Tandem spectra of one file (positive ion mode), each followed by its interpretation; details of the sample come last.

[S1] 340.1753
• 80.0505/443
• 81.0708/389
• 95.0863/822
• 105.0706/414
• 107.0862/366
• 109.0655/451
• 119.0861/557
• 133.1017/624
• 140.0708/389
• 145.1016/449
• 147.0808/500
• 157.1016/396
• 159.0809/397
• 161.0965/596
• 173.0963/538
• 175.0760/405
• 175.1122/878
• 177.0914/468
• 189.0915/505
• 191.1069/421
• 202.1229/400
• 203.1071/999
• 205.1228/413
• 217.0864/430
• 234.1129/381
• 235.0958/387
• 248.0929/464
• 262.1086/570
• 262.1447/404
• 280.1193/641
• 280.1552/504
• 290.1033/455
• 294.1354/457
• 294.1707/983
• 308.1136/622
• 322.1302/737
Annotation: C17H26NO6+; most likely C17H25NO6 as [M+H]+. No structure assigned. It comes off at 5.3 min.
Peak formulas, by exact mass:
  80.0505 = C5H6N+
  81.0708 = C6H9+
  95.0863 = C7H11+
  105.0706 = C8H9+
  107.0862 = C8H11+
  109.0655 = C7H9O+
  119.0861 = C9H11+
  140.0708 = C7H10NO2+
  147.0808 = C10H11O+
  157.1016 = C12H13+
  159.0809 = C11H11O+
  161.0965 = C11H13O+
  173.0963 = C12H13O+
  175.0760 = C11H11O2+
  175.1122 = C12H15O+
  177.0914 = C11H13O2+
  189.0915 = C12H13O2+
  191.1069 = C12H15O2+
  202.1229 = C13H16NO+
  203.1071 = C13H15O2+
  205.1228 = C13H17O2+
  234.1129 = C13H16NO3+
  262.1086 = C14H16NO4+
  262.1447 = C15H20NO3+
  280.1193 = C14H18NO5+
  280.1552 = C15H22NO4+
  294.1354 = C15H20NO5+
  294.1707 = C16H24NO4+

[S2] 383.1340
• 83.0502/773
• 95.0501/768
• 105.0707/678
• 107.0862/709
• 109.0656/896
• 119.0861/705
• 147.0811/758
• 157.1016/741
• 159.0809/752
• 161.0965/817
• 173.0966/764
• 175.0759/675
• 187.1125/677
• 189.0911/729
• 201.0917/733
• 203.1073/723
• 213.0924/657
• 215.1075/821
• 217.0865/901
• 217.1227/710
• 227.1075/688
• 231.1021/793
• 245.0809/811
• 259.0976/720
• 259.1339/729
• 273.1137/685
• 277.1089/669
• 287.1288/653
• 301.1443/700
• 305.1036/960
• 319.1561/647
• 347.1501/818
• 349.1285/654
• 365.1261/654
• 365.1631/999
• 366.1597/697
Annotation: Best ion formula, uncertain: C18H23O9+. It comes off at 5.5 min.
Peak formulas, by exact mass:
  83.0502 = C5H7O+
  95.0501 = C6H7O+
  105.0707 = C8H9+
  107.0862 = C8H11+
  109.0656 = C7H9O+
  119.0861 = C9H11+
  147.0811 = C10H11O+
  157.1016 = C12H13+
  159.0809 = C11H11O+
  161.0965 = C11H13O+
  173.0966 = C12H13O+
  175.0759 = C11H11O2+
  187.1125 = C13H15O+
  189.0911 = C12H13O2+
  201.0917 = C13H13O2+
  203.1073 = C13H15O2+
  213.0924 = C14H13O2+
  215.1075 = C14H15O2+
  217.0865 = C13H13O3+
  217.1227 = C14H17O2+
  227.1075 = C15H15O2+
  231.1021 = C14H15O3+
  245.0809 = C14H13O4+
  259.0976 = C15H15O4+
  259.1339 = C16H19O3+
  273.1137 = C16H17O4+
  277.1089 = C15H17O5+
  287.1288 = C17H19O4+
  305.1036 = C16H17O6+
  365.1261 = C18H21O8+

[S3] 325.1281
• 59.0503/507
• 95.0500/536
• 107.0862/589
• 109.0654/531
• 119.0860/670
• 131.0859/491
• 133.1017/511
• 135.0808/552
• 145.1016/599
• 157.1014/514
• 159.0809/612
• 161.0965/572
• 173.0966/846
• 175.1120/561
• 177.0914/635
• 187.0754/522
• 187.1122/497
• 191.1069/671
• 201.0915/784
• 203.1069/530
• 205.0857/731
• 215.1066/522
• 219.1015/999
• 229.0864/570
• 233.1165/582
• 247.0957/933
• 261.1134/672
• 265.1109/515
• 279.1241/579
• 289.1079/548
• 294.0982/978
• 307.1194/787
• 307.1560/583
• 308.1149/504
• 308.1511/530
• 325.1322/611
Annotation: C16H21O7+; most likely C16H20O7 as [M+H]+. No structure assigned. It comes off at 5.5 min.
Peak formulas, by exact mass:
  59.0503 = C3H7O+
  95.0500 = C6H7O+
  107.0862 = C8H11+
  109.0654 = C7H9O+
  119.0860 = C9H11+
  131.0859 = C10H11+
  157.1014 = C12H13+
  159.0809 = C11H11O+
  161.0965 = C11H13O+
  173.0966 = C12H13O+
  175.1120 = C12H15O+
  177.0914 = C11H13O2+
  187.0754 = C12H11O2+
  187.1122 = C13H15O+
  191.1069 = C12H15O2+
  201.0915 = C13H13O2+
  203.1069 = C13H15O2+
  229.0864 = C14H13O3+
  261.1134 = C15H17O4+
  279.1241 = C15H19O5+
  289.1079 = C16H17O5+
  307.1194 = C16H19O6+
  325.1322 = precursor

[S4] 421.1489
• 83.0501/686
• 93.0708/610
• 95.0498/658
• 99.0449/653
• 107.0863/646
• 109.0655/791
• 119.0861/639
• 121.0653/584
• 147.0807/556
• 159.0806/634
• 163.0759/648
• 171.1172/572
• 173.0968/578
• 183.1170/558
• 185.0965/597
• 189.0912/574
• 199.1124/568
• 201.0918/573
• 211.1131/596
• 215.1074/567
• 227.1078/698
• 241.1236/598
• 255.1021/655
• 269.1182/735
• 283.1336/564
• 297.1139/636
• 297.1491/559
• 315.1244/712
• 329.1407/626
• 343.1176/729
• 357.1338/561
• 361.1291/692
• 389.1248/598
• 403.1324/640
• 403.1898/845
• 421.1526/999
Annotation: C21H25O9+; most likely C21H24O9 as [M+H]+. No structure assigned. It comes off at 5.7 min.
Peak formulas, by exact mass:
  83.0501 = C5H7O+
  93.0708 = C7H9+
  95.0498 = C6H7O+
  99.0449 = C5H7O2+
  107.0863 = C8H11+
  109.0655 = C7H9O+
  119.0861 = C9H11+
  121.0653 = C8H9O+
  147.0807 = C10H11O+
  159.0806 = C11H11O+
  163.0759 = C10H11O2+
  171.1172 = C13H15+
  173.0968 = C12H13O+
  183.1170 = C14H15+
  185.0965 = C13H13O+
  189.0912 = C12H13O2+
  199.1124 = C14H15O+
  201.0918 = C13H13O2+
  211.1131 = C15H15O+
  215.1074 = C14H15O2+
  227.1078 = C15H15O2+
  241.1236 = C16H17O2+
  255.1021 = C16H15O3+
  269.1182 = C17H17O3+
  283.1336 = C18H19O3+
  297.1139 = C18H17O4+
  297.1491 = C19H21O3+
  315.1244 = C18H19O5+
  329.1407 = C19H21O5+
  357.1338 = C20H21O6+
  361.1291 = C19H21O7+
  389.1248 = C20H21O8+
  421.1526 = precursor

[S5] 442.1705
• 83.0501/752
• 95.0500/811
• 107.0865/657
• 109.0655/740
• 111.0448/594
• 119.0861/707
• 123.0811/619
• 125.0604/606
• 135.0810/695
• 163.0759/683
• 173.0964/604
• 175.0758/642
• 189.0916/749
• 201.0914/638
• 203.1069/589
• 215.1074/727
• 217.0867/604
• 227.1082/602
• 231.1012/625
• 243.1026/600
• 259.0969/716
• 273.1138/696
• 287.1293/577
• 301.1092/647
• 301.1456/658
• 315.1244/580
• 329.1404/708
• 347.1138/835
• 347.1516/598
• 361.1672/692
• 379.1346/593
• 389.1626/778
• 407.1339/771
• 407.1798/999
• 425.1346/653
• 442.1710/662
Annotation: Best ion formula, uncertain: C20H28NO10+. It comes off at 5.9 min.
Peak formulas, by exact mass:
  83.0501 = C5H7O+
  95.0500 = C6H7O+
  107.0865 = C8H11+
  109.0655 = C7H9O+
  111.0448 = C6H7O2+
  119.0861 = C9H11+
  125.0604 = C7H9O2+
  163.0759 = C10H11O2+
  173.0964 = C12H13O+
  175.0758 = C11H11O2+
  189.0916 = C12H13O2+
  201.0914 = C13H13O2+
  203.1069 = C13H15O2+
  215.1074 = C14H15O2+
  217.0867 = C13H13O3+
  227.1082 = C15H15O2+
  243.1026 = C15H15O3+
  259.0969 = C15H15O4+
  273.1138 = C16H17O4+
  287.1293 = C17H19O4+
  301.1092 = C17H17O5+
  301.1456 = C18H21O4+
  315.1244 = C18H19O5+
  329.1404 = C19H21O5+
  347.1138 = C18H19O7+
  347.1516 = C19H23O6+
  407.1339 = C20H23O9+
  442.1710 = precursor

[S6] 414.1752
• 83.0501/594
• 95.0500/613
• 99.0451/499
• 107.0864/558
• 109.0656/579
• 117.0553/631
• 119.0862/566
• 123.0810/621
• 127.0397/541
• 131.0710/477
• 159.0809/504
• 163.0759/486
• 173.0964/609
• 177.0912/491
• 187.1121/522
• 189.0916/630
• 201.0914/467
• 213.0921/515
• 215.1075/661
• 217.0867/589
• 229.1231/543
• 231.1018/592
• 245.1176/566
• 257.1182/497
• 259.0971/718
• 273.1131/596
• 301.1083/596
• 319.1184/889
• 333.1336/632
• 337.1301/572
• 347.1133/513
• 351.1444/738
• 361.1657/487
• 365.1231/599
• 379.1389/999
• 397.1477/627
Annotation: C19H28NO9+; most likely C19H24O9 as [M+NH4]+. No structure assigned. It comes off at 5.9 min.
Peak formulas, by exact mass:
  83.0501 = C5H7O+
  95.0500 = C6H7O+
  99.0451 = C5H7O2+
  107.0864 = C8H11+
  109.0656 = C7H9O+
  117.0553 = C5H9O3+
  119.0862 = C9H11+
  127.0397 = C6H7O3+
  131.0710 = C6H11O3+
  159.0809 = C11H11O+
  163.0759 = C10H11O2+
  173.0964 = C12H13O+
  177.0912 = C11H13O2+
  187.1121 = C13H15O+
  189.0916 = C12H13O2+
  201.0914 = C13H13O2+
  213.0921 = C14H13O2+
  215.1075 = C14H15O2+
  217.0867 = C13H13O3+
  229.1231 = C15H17O2+
  231.1018 = C14H15O3+
  245.1176 = C15H17O3+
  257.1182 = C16H17O3+
  273.1131 = C16H17O4+
  301.1083 = C17H17O5+
  319.1184 = C17H19O6+
  333.1336 = C18H21O6+
  337.1301 = C17H21O7+
  347.1133 = C18H19O7+
  351.1444 = C18H23O7+

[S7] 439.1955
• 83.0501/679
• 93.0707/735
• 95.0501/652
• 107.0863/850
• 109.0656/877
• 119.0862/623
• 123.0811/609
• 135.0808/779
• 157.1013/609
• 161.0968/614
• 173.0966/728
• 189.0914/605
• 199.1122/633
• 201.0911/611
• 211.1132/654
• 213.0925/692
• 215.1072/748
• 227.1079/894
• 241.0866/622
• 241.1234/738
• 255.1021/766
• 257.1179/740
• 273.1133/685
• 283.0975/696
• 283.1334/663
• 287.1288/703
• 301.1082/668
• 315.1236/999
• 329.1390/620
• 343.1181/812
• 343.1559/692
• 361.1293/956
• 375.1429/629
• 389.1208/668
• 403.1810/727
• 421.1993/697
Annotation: C22H31O9+; most likely C22H30O9 as [M+H]+. No structure assigned. It comes off at 6.0 min.
Peak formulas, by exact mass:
  83.0501 = C5H7O+
  93.0707 = C7H9+
  95.0501 = C6H7O+
  107.0863 = C8H11+
  109.0656 = C7H9O+
  119.0862 = C9H11+
  157.1013 = C12H13+
  161.0968 = C11H13O+
  173.0966 = C12H13O+
  189.0914 = C12H13O2+
  199.1122 = C14H15O+
  201.0911 = C13H13O2+
  211.1132 = C15H15O+
  213.0925 = C14H13O2+
  215.1072 = C14H15O2+
  227.1079 = C15H15O2+
  241.0866 = C15H13O3+
  241.1234 = C16H17O2+
  257.1179 = C16H17O3+
  273.1133 = C16H17O4+
  287.1288 = C17H19O4+
  329.1390 = C19H21O5+
  343.1181 = C19H19O6+
  343.1559 = C20H23O5+
  361.1293 = C19H21O7+

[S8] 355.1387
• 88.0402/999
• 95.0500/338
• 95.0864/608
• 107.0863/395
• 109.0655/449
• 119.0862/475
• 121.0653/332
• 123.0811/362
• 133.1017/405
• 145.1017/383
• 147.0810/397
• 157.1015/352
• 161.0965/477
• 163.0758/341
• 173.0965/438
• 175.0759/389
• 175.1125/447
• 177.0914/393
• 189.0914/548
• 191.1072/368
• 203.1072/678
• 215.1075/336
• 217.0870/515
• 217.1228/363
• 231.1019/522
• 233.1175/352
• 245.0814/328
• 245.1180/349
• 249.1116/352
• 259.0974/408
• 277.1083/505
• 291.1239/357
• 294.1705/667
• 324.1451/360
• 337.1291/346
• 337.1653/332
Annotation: C17H23O8+; most likely C17H22O8 as [M+H]+. No structure assigned. It comes off at 6.0 min.
Peak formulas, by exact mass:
  95.0500 = C6H7O+
  95.0864 = C7H11+
  107.0863 = C8H11+
  109.0655 = C7H9O+
  119.0862 = C9H11+
  121.0653 = C8H9O+
  147.0810 = C10H11O+
  157.1015 = C12H13+
  161.0965 = C11H13O+
  163.0758 = C10H11O2+
  173.0965 = C12H13O+
  175.0759 = C11H11O2+
  175.1125 = C12H15O+
  177.0914 = C11H13O2+
  189.0914 = C12H13O2+
  191.1072 = C12H15O2+
  203.1072 = C13H15O2+
  215.1075 = C14H15O2+
  217.0870 = C13H13O3+
  217.1228 = C14H17O2+
  231.1019 = C14H15O3+
  233.1175 = C14H17O3+
  245.0814 = C14H13O4+
  245.1180 = C15H17O3+
  259.0974 = C15H15O4+
  277.1083 = C15H17O5+
  291.1239 = C16H19O5+
  337.1291 = C17H21O7+

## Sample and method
Listed for the study as a whole: Synechococcus, environmental samples
MS platform: Q Exactive
Method: Pos mode, MS2
Material: marine DOM
Dataset: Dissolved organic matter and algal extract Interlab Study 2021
